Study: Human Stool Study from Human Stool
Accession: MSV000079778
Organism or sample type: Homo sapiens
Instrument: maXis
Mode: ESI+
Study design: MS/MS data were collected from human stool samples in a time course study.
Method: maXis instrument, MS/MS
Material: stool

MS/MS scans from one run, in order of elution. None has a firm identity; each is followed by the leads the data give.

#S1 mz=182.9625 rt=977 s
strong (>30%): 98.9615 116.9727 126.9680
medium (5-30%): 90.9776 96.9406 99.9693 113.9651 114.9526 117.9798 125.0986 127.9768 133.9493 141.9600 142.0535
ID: Reads as inorganic or metal-containing ion.

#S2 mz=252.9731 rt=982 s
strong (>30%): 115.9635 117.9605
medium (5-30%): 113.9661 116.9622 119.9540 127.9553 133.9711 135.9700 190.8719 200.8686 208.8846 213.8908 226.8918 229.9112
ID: Reads as inorganic or metal-containing ion.

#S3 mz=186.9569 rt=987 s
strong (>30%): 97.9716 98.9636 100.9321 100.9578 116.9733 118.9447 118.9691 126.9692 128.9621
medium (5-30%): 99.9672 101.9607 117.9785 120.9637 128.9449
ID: Reads as inorganic or metal-containing ion. A better scan would help confirm this.

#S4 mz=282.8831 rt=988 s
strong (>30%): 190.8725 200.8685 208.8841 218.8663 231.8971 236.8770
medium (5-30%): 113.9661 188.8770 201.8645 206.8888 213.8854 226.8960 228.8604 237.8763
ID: Reads as inorganic or metal-containing ion.

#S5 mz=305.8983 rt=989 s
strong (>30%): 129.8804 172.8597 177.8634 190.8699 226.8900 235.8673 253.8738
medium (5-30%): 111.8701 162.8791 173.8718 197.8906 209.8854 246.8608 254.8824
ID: Reads as inorganic or metal-containing ion.

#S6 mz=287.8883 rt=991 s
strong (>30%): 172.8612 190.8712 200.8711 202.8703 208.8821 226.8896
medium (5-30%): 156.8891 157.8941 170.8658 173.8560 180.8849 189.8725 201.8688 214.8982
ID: Reads as inorganic or metal-containing ion.

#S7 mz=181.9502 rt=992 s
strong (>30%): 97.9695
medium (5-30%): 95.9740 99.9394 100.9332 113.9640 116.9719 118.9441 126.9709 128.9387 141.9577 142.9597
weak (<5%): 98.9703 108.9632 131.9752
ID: Reads as inorganic or metal-containing ion.

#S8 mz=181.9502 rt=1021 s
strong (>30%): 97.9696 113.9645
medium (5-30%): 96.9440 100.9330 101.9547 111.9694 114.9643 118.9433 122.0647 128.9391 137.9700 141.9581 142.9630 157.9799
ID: Reads as inorganic or metal-containing ion.
